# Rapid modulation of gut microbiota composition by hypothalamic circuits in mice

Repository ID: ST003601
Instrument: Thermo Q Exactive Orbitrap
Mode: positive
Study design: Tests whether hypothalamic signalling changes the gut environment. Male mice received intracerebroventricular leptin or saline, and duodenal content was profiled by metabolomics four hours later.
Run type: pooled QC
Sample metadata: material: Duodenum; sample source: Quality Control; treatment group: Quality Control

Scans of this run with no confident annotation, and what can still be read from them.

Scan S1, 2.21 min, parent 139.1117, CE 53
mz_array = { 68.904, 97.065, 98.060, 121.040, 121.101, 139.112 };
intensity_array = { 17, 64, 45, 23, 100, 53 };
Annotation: C9H15O+; most likely C9H14O as [M+H]+. No structure assigned.
Structure candidates for C9H14O [M+H]+, most likely first: 0.33 CC(=O)C1CC=C(C)CC1; 0.04 2-methyl-4-propan-2-ylcyclopent-2-en-1-one, CC1=CC(C(C)C)CC1=O; 0.63 other
Peaks: 97.065: C6H9O+ loss of C3H6; 121.101: C9H13+ loss of H2O; 139.112: C9H15O+ (precursor)

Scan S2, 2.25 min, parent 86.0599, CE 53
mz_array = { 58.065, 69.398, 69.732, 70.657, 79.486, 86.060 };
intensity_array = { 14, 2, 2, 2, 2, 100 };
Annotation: The ion is C4H8NO+. A better scan would help confirm this.
Peaks: 58.065: C3H8N+ loss of CO; 86.060: C4H8NO+ (precursor)

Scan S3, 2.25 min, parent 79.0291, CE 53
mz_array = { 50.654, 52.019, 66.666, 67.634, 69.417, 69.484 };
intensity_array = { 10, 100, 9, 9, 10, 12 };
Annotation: C4H3N2+; most likely C4H2N2 as [M+H]+. No structure assigned. A better scan would help confirm this.
Peaks: 52.019: C3H2N+ loss of HCN

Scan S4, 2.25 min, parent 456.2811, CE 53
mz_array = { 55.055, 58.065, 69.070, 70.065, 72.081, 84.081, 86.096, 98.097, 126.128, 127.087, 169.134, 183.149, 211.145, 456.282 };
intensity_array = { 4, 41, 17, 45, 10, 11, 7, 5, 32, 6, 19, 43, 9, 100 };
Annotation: Best ion formula, uncertain: C21H38N5O6+. The call may need more than this one scan.
Peaks: 55.055: C4H7+; 58.065: C3H8N+; 69.070: C5H9+; 70.065: C4H8N+; 72.081: C4H10N+; 84.081: C5H10N+; 86.096: C5H12N+; 98.097: C6H12N+; 126.128: C8H16N+; 127.087: C6H11N2O+; 169.134: C9H17N2O+; 183.149: C10H19N2O+; 211.145: C11H19N2O2+; 456.282: C21H38N5O6+ (precursor)

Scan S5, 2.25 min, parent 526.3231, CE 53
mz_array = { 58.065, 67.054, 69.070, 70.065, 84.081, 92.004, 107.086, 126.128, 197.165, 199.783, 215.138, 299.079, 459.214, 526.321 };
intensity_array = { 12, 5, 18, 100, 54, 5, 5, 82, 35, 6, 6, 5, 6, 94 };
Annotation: Small ions: 126.128 C8H16N+, 107.086 C8H11+, 84.081 C5H10N+, 70.065 C4H8N+, 69.070 C5H9+, 58.065 C3H8N+. No confident formula. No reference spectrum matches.

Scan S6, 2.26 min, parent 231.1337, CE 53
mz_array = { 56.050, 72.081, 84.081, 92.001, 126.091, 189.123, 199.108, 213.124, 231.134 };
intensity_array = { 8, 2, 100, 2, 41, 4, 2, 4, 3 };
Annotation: [M+H]+ of C10H18N2O4, probably N,N'-Diacetyl-lysine, CC(=O)NCCCCC(NC(C)=O)C(=O)O. Likely class: Carboxylic acids and derivatives.
Structure candidates for C10H18N2O4 [M+H]+, most likely first: 0.78 N,N'-Diacetyl-lysine, CC(=O)NCCCCC(NC(C)=O)C(=O)O; 0.22 other
Peaks: 56.050: C3H6N+; 84.081: C5H10N+; 126.091: C7H12NO+; 231.134: C10H19N2O4+ (precursor)

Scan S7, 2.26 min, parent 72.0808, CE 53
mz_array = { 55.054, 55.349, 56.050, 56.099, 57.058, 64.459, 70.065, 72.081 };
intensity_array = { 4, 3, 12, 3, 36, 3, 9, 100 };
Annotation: The ion is C4H10N+.
Peaks: 55.054: C4H7+ loss of NH3; 56.050: C3H6N+ loss of CH4; 72.081: C4H10N+ (precursor)

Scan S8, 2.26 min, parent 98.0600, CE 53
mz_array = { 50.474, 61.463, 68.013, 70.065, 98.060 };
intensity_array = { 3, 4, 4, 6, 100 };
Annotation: The ion is C5H8NO+. A better scan would help confirm this.
Structure candidates for C5H7NO [M+H]+, most likely first: 0.42 2,4-Dimethyloxazole, Cc1coc(C)n1; 0.58 other
Peaks: 68.013: C3H2NO+ loss of C2H6; 70.065: C4H8N+ loss of CO; 98.060: C5H8NO+ (precursor)

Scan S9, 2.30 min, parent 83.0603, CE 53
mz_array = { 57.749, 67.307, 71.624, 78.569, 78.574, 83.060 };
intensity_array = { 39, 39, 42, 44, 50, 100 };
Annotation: The ion is C4H7N2+. A better scan would help confirm this. Some main peaks are unassigned, so the spectrum may be mixed.

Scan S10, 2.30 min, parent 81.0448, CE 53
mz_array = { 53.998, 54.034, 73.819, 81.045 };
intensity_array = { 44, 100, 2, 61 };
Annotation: C4H5N2+; most likely C4H4N2 as [M+H]+. No structure assigned.
Structure candidates for C4H4N2 [M+H]+, most likely first: 0.29 Pyrimidine, c1cncnc1; 0.07 Pyridazine, c1ccnnc1; 0.07 Pyrazine, c1cnccn1; 0.57 other
Peaks: 54.034: C3H4N+ loss of HCN; 81.045: C4H5N2+ (precursor)

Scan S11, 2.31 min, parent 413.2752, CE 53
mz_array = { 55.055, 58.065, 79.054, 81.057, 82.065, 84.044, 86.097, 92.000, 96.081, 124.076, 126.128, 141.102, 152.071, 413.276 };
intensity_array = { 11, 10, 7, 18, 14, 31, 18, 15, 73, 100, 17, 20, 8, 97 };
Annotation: Small ions: 152.071 C8H10NO2+, 141.102 C7H13N2O+, 126.128 C8H16N+, 124.076 C7H10NO+, 96.081 C6H10N+, 86.097 C5H12N+, 84.044 C4H6NO+, 82.065 C5H8N+, 79.054 C6H7+, 58.065 C3H8N+, 55.055 C4H7+. Candidate ion formulas, none certain: C20H37N4O5+ (score 0.50, explains 97%). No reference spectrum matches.

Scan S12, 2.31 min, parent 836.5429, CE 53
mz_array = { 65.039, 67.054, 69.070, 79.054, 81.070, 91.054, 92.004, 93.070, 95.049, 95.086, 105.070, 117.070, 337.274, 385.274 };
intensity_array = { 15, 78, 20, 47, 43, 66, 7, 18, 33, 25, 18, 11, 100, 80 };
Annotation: Best ion formula, uncertain: C46H79NO10P+.
Peaks: 65.039: C5H5+; 67.054: C5H7+; 69.070: C5H9+; 79.054: C6H7+; 81.070: C6H9+; 91.054: C7H7+; 93.070: C7H9+; 95.049: C6H7O+; 95.086: C7H11+; 105.070: C8H9+; 117.070: C9H9+; 337.274: C21H37O3+; 385.274: C25H37O3+

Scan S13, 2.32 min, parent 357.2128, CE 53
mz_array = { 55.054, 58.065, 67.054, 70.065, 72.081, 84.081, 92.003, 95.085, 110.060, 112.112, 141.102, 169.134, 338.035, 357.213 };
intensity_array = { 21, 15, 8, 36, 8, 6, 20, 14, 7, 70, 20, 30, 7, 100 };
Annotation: Candidate ion formulas, none certain: C16H29N4O5+ (score 0.76, explains 80%). Top candidate: [M+H]+ of C16H28N4O5. Under C16H29N4O5+: fragments: 169.134 C9H17N2O+, 141.102 C7H13N2O+, 112.112 C7H14N+, 110.060 C6H8NO+, 95.085 C7H11+, 84.081 C5H10N+, 72.081 C4H10N+, 70.065 C4H8N+, 67.054 C5H7+, 58.065 C3H8N+, 55.054 C4H7+. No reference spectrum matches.

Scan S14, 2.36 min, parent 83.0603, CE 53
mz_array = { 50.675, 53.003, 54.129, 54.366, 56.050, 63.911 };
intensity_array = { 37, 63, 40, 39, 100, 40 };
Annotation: C4H7N2+; most likely C4H6N2 as [M+H]+. No structure assigned. Some main peaks are unassigned, so the spectrum may be mixed.

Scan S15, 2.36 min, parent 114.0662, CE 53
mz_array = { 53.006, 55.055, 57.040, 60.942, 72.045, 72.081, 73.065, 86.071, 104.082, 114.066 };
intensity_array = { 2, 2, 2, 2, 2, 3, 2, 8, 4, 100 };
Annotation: [M+H]+ of C4H7N3O; a weak lead is Creatinine, CN1CC(=O)NC1=N or something close to it.

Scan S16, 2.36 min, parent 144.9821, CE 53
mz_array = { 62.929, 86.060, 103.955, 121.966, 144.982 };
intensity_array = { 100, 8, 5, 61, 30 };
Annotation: Reads as inorganic or metal-containing ion.

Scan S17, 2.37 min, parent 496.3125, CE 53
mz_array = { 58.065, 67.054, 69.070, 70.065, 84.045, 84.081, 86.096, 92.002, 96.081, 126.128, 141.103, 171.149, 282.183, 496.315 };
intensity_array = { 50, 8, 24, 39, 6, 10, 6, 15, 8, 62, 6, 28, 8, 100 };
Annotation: Small ions: 171.149 C9H19N2O+, 141.103 C7H13N2O+, 126.128 C8H16N+, 96.081 C6H10N+, 86.096 C5H12N+, 84.081 C5H10N+, 84.045 C4H6NO+, 70.065 C4H8N+, 69.070 C5H9+, 67.054 C5H7+, 58.065 C3H8N+. Candidate ion formulas, none certain: C24H42N5O6+ (score 0.30, explains 88%). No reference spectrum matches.

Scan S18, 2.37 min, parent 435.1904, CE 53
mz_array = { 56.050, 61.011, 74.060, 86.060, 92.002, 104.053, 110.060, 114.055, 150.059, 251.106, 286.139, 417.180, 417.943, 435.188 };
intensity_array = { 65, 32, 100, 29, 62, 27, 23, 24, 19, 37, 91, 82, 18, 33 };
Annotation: C17H31N4O7S+; most likely C17H30N4O7S as [M+H]+. No structure assigned. Likely class: Carboxylic acids and derivatives.
Peaks: 56.050: C3H6N+; 61.011: C2H5S+; 74.060: C3H8NO+; 86.060: C4H8NO+; 104.053: C4H10NS+; 110.060: C6H8NO+; 114.055: C5H8NO2+; 150.059: C5H12NO2S+; 251.106: C9H19N2O4S+; 286.139: C12H20N3O5+; 417.180: C17H29N4O6S+ loss of H2O; 435.188: C17H31N4O7S+ (precursor)

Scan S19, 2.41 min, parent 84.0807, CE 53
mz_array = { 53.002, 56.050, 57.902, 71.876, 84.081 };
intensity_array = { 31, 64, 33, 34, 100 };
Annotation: C5H10N+; most likely C5H9N as [M+H]+. No structure assigned. The spectrum may be mixed.

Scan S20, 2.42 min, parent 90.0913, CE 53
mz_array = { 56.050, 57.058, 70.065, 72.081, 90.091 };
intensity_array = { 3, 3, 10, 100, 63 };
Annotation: [M+H]+ of C4H11NO, probably Dimethylethanolamine, CN(C)CCO.
Structure candidates for C4H11NO [M+H]+, most likely first: 0.77 Dimethylethanolamine, CN(C)CCO; 0.23 other
Peaks: 72.081: C4H10N+ loss of H2O; 90.091: C4H12NO+ (precursor)

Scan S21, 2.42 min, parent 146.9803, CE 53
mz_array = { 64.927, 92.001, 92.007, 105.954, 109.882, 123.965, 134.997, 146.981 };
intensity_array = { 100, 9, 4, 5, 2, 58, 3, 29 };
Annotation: Reads as inorganic or metal-containing ion.

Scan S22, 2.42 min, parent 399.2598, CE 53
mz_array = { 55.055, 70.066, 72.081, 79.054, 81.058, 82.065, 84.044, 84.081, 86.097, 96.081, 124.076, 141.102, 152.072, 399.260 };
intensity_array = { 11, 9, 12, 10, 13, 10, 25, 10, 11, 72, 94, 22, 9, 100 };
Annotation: Candidate ion formulas, none certain: C19H35N4O5+ (score 0.59, explains 92%). Top candidate: [M+H]+ of C19H34N4O5. Under C19H35N4O5+: peaks explained: 141.102 C7H13N2O+, 124.076 C7H10NO+, 96.081 C6H10N+, 86.097 C5H12N+, 84.081 C5H10N+, 84.044 C4H6NO+, 82.065 C5H8N+, 79.054 C6H7+, 72.081 C4H10N+, 70.066 C4H8N+, 55.055 C4H7+. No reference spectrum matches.

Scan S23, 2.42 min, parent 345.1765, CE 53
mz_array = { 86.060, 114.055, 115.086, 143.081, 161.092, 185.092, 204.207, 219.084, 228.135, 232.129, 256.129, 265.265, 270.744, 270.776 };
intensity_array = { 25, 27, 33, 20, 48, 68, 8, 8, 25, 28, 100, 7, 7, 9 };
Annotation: Likely CC(=O)NC(C)C(=O)NC(C)C(=O)NC(C)C(=O)NC(C)C(=O)O or a close isomer (C14H24N4O6, [M+H]+). Likely class: Polypeptides.
Structure candidates for C14H24N4O6 [M+H]+, most likely first: 0.74 CC(=O)NC(C)C(=O)NC(C)C(=O)NC(C)C(=O)NC(C)C(=O)O; 0.26 other
Peaks: 86.060: C4H8NO+; 114.055: C5H8NO2+; 115.086: C5H11N2O+; 143.081: C6H11N2O2+; 161.092: C6H13N2O3+; 185.092: C8H13N2O3+; 228.135: C10H18N3O3+; 232.129: C9H18N3O4+; 256.129: C11H18N3O4+ loss of C3H7NO2

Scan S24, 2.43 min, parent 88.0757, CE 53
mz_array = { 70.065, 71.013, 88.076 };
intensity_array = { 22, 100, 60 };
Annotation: C4H10NO+; most likely C4H9NO as [M+H]+. No structure assigned. The spectrum may be mixed.

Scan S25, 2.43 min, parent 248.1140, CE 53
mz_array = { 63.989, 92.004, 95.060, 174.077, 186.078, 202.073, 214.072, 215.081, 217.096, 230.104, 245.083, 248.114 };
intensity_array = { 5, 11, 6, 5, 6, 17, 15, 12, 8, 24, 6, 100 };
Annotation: Best ion formula, uncertain: C11H14N5O2+.
Structure candidates for C11H13N5O2 [M+H]+, most likely first: 0.15 CC(CO)c1cn2c3nc[nH]c3c(=O)n(C)c2n1 (in silico); 0.85 other
Peaks: 95.060: C5H7N2+; 174.077: C8H8N5+ loss of C3H6O2; 186.078: C9H8N5+ loss of C2H6O2; 202.073: C9H8N5O+ loss of C2H6O; 214.072: C10H8N5O+ loss of CH6O; 215.081: C10H9N5O+•; 217.096: C10H11N5O+•; 230.104: C11H12N5O+ loss of H2O; 248.114: C11H14N5O2+ (precursor)

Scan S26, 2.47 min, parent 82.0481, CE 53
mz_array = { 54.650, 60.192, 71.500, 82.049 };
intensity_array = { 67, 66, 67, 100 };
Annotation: The ion is C4H5N2+. The selected precursor is its M+1 isotope peak.

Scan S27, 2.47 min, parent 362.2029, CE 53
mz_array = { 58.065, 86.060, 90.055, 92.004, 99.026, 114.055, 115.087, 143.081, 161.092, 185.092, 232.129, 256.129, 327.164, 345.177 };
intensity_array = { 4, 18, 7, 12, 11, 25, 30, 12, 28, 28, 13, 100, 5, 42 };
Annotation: [M+NH4]+ of C14H24N4O6; a weak lead is CC(=O)NC(C)C(=O)NC(C)C(=O)NC(C)C(=O)NC(C)C(=O)O or something close to it. Likely class: Polypeptides.
Structure candidates for C14H24N4O6 [M+NH4]+, most likely first: 0.64 CC(=O)NC(C)C(=O)NC(C)C(=O)NC(C)C(=O)NC(C)C(=O)O; 0.36 other
Peaks: 58.065: C3H8N+; 86.060: C4H8NO+; 90.055: C3H8NO2+; 114.055: C5H8NO2+; 115.087: C5H11N2O+; 143.081: C6H11N2O2+; 161.092: C6H13N2O3+; 185.092: C8H13N2O3+; 232.129: C9H18N3O4+; 256.129: C11H18N3O4+; 345.177: C14H25N4O6+ loss of NH3

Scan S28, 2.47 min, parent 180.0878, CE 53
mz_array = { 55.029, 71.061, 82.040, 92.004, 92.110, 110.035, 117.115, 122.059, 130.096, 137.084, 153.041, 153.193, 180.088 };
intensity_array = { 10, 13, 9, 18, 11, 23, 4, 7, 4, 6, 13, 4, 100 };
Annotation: C7H10N5O+; most likely C7H9N5O as [M+H]+. No structure assigned.

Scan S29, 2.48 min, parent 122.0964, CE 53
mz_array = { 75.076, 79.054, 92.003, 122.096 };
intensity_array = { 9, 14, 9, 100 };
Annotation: The ion is C8H12N+.
